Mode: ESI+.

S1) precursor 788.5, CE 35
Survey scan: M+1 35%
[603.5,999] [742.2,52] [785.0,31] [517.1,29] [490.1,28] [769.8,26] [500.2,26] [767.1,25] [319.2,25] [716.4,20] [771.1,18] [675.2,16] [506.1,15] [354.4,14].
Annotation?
Tentative composition C42H79NO10P+. It comes off at 105.1 min.

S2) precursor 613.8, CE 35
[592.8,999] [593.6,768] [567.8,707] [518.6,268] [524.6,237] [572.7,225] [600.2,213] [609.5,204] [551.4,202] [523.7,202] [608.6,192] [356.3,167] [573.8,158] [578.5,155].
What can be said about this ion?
Reads as inorganic or metal-containing ion. It comes off at 105.4 min.

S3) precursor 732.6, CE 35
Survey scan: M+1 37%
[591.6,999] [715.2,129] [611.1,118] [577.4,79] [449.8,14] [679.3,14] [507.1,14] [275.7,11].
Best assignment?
Ion C40H79NO8P+, likely [M+H]+ of C40H78NO8P; structure open. A better scan would help confirm this. It comes off at 99.4 min.

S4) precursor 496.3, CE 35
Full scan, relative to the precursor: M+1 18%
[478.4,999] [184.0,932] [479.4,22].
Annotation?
Tentative composition C24H51NO7P+. A better scan would help confirm this. It comes off at 104.9 min.

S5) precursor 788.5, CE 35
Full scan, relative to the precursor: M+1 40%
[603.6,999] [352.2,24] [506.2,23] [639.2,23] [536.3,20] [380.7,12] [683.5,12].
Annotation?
Tentative composition C42H79NO10P+. It comes off at 98.6 min.

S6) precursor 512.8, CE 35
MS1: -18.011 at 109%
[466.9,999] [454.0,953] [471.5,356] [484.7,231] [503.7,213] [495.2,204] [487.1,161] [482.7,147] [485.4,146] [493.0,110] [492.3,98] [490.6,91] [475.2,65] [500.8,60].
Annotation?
Reads as inorganic or metal-containing ion. It comes off at 105.6 min.

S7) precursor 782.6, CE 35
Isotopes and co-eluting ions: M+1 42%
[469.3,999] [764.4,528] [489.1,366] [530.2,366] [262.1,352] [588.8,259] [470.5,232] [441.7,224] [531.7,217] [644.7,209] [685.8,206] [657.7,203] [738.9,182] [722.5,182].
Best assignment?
A weak lead: PC 36:4, C44H80NO8P, [M+H]+. It comes off at 101.1 min.

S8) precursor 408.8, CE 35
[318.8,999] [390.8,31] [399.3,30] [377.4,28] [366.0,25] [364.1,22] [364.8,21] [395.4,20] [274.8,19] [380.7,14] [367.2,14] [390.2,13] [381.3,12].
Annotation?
Reads as inorganic or metal-containing ion. It comes off at 106.9 min.

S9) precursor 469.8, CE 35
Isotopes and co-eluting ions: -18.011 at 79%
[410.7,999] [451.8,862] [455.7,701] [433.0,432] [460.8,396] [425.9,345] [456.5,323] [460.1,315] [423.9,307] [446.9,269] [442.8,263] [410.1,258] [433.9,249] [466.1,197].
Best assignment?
Reads as inorganic or metal-containing ion. It comes off at 106.1 min.

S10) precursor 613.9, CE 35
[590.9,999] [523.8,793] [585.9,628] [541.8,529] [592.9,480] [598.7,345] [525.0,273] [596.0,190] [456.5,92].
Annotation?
Reads as inorganic or metal-containing ion. It comes off at 106.5 min.

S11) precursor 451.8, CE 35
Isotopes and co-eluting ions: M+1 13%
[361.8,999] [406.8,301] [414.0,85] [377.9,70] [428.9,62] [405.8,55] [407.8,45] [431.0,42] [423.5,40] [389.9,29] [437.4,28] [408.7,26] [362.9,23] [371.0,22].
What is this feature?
Reads as inorganic or metal-containing ion. It comes off at 105.8 min.

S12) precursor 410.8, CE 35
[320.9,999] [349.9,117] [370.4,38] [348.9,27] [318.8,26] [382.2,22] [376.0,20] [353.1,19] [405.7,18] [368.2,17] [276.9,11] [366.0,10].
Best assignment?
Reads as inorganic or metal-containing ion. It comes off at 106.9 min.

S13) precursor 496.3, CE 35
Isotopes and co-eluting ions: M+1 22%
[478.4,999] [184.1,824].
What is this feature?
Tentative composition C24H51NO7P+. It comes off at 101.6 min.

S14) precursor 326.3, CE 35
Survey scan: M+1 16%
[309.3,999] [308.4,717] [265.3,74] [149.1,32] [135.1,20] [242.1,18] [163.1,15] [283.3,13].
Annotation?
Tentative composition C20H40NO2+. It comes off at 102.6 min.

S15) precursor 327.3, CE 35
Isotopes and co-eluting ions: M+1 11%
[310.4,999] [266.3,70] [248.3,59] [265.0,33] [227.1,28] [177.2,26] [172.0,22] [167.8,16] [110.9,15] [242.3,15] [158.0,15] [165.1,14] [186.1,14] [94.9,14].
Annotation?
Tentative composition C20H40NO2+. The selected precursor is its M+1 isotope peak. It comes off at 102.7 min.

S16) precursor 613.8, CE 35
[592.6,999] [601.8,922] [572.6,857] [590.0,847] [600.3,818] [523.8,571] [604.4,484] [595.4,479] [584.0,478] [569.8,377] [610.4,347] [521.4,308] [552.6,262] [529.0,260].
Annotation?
Reads as inorganic or metal-containing ion. The spectrum may be mixed. It comes off at 105.4 min.

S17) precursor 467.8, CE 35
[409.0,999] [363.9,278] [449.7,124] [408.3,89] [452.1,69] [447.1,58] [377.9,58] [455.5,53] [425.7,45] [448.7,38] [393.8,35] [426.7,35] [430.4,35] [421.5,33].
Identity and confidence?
Reads as inorganic or metal-containing ion. It comes off at 105.8 min.

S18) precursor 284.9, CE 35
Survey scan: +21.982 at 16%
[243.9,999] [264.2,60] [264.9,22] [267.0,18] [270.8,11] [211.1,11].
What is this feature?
Reads as inorganic or metal-containing ion. It comes off at 105.2 min.

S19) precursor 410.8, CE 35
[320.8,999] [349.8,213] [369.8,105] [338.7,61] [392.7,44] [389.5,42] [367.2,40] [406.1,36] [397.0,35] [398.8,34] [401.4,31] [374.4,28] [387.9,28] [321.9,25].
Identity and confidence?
Reads as inorganic or metal-containing ion. The spectrum may be mixed. It comes off at 106.0 min.

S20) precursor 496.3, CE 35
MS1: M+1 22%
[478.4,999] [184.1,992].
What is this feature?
Tentative composition C24H51NO7P+. A better scan would help confirm this. It comes off at 100.8 min.

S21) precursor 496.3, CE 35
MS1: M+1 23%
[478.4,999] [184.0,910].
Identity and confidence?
Tentative composition C24H51NO7P+. A better scan would help confirm this. It comes off at 102.4 min.

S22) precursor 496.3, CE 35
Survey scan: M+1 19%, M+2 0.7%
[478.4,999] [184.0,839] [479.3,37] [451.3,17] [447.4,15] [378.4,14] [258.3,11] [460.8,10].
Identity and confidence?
Tentative composition C24H51NO7P+. It comes off at 103.7 min.

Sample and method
Listed for the study as a whole: food metagenome, blank sample
MS platform: LTQ-FT (Thermo Fisher Scientific)
Run details: food: Bread; organism: food metagenome
Study: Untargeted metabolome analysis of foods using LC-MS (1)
